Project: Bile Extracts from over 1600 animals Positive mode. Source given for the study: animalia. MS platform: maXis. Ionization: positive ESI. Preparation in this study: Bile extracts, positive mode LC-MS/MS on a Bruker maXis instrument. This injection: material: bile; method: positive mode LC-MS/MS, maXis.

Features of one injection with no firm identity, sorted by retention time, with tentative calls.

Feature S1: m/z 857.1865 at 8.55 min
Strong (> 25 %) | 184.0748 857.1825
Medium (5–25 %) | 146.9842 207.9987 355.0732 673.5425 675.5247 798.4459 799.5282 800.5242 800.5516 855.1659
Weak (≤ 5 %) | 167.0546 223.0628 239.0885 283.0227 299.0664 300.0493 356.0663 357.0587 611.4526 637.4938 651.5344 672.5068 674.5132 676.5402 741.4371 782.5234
Likely siloxane background ion. This scan alone may not settle the call. Estimated probability 0.92.

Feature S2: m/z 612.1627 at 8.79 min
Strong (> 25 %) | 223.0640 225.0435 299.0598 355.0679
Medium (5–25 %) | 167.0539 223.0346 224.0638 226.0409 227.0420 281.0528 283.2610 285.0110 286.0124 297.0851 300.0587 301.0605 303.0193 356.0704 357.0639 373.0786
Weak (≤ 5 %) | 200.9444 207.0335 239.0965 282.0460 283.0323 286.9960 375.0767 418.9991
Likely siloxane background ion. Estimated probability 0.95.

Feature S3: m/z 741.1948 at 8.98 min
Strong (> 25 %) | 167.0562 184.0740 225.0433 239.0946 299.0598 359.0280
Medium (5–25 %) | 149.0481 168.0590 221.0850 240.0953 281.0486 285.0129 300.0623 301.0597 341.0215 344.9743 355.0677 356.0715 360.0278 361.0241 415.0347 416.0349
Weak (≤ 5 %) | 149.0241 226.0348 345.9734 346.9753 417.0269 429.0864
Likely siloxane background ion. Estimated probability 0.95.

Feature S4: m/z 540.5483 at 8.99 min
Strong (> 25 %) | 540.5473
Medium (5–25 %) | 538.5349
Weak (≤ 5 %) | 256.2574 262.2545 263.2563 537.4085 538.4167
Likely inorganic or metal-containing ion. This scan alone may not settle the call. Estimated probability 0.73.

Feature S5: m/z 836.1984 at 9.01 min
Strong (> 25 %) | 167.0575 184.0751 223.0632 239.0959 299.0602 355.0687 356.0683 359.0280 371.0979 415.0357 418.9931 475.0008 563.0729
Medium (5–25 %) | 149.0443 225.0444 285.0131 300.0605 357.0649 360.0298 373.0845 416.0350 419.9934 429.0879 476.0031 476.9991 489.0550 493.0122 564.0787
Likely siloxane background ion. Estimated probability 0.95.

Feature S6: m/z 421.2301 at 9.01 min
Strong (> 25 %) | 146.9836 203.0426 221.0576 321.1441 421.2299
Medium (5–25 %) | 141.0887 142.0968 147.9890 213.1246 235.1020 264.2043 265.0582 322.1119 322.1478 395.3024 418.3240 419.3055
Likely formula C18H39O7P ([M+Na]+, ion C18H39NaO7P+).

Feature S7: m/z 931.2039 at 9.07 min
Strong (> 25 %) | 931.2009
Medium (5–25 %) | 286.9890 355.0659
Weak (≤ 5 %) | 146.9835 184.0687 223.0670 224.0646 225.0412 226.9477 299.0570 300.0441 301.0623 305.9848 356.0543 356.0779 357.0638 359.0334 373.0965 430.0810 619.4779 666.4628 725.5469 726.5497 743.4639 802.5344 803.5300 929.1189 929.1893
Likely siloxane background ion. This scan alone may not settle the call. Estimated probability 0.93.

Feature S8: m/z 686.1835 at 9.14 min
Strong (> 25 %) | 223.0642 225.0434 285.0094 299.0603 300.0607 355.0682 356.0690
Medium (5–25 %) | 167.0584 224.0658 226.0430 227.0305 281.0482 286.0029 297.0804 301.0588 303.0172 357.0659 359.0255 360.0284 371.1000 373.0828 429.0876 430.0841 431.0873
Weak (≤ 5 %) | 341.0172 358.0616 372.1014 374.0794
Likely siloxane background ion. Estimated probability 0.95.

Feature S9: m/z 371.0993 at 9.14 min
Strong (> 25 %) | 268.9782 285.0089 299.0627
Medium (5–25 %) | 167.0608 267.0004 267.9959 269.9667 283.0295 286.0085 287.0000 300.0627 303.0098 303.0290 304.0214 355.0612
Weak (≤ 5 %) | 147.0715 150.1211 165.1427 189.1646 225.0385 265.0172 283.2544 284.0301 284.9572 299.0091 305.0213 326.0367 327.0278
Likely siloxane background ion. Estimated probability 0.95.

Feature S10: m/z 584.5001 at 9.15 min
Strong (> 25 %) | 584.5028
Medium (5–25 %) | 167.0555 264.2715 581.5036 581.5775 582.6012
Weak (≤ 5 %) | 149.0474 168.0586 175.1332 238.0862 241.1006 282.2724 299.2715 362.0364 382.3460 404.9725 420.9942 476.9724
Best ion formula, uncertain: C38H66NO3+. This scan alone may not settle the call.

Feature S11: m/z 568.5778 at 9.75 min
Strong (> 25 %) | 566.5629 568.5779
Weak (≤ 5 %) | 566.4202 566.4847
Likely inorganic or metal-containing ion. This scan alone may not settle the call. Estimated probability 0.77.

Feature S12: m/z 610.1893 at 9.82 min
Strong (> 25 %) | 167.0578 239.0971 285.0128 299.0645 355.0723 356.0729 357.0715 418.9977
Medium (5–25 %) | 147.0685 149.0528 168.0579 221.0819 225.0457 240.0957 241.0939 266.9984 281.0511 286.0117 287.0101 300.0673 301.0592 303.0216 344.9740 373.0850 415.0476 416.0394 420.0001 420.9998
Likely siloxane background ion. Estimated probability 0.95.

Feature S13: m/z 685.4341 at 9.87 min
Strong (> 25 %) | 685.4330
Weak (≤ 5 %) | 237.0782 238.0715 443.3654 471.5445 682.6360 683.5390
Best ion formula, uncertain: C42H63NaO4P+. Another ion of the same compound would help confirm this.

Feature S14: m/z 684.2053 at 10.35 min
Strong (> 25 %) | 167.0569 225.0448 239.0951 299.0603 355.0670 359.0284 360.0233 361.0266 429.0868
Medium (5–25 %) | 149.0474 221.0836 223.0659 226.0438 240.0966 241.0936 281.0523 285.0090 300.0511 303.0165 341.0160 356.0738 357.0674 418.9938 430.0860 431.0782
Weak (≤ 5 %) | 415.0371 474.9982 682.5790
Likely siloxane background ion. Estimated probability 0.95.

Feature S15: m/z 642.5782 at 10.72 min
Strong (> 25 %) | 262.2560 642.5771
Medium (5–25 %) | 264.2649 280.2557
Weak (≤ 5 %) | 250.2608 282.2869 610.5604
Tentatively the lipid Cer 42:5;O2 (C42H75NO3, [M+H]+). This scan alone may not settle the call. Estimated probability 0.68.
Assigned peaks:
- m/z 262.2560 C18H32N+
- m/z 610.5604 C41H72NO2+ loss of CH4O
- m/z 642.5771 precursor

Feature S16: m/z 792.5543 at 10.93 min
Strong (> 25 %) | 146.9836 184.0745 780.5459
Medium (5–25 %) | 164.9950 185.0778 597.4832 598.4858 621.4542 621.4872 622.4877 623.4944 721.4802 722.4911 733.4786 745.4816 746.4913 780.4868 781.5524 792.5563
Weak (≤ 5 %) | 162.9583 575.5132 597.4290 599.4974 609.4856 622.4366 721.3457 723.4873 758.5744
Best ion formula, uncertain: C45H79NO8P+.
Assigned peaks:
- m/z 146.9836 C4H4O4P+
- m/z 164.9950 C4H6O5P+
- m/z 597.4290 C34H62O6P+ loss of C11H17NO2
- m/z 621.4542 C33H66O8P+ loss of C12H13N
- m/z 721.4802 C41H70O8P+ loss of C4H9N
- m/z 722.4911 C44H69NO5P+ loss of CH10O3
- m/z 733.4786 C42H70O8P+ loss of C3H9N

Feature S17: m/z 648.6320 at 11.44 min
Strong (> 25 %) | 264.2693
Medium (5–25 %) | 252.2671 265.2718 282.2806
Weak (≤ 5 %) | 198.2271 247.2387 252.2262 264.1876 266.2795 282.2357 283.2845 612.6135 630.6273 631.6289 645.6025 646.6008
Tentatively the lipid Cer 42:2;O2 (C42H81NO3, [M+H]+). Estimated probability 0.61.
Assigned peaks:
- m/z 252.2671 C17H34N+
- m/z 264.2693 C18H34N+
- m/z 282.2806 C18H36NO+

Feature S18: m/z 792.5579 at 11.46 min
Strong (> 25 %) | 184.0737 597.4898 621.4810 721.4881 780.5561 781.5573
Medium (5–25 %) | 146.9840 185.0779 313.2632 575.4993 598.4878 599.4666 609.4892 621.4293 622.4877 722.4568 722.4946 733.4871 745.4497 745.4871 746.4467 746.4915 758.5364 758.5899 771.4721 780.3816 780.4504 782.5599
Best ion formula, uncertain: C45H79NO8P+.
Assigned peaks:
- m/z 146.9840 C4H4O4P+
- m/z 184.0737 C5H15NO4P+
- m/z 621.4293 C36H62O6P+ loss of C9H17NO2
- m/z 721.4881 C41H70O8P+ loss of C4H9N
- m/z 722.4946 C44H69NO5P+ loss of CH10O3
- m/z 733.4871 C42H70O8P+ loss of C3H9N

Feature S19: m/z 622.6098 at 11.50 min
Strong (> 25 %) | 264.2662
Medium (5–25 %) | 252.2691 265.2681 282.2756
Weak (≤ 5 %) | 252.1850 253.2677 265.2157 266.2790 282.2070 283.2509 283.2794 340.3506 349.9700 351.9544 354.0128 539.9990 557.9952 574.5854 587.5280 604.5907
Best ion formula, uncertain: C40H80NO3+. This scan alone may not settle the call.
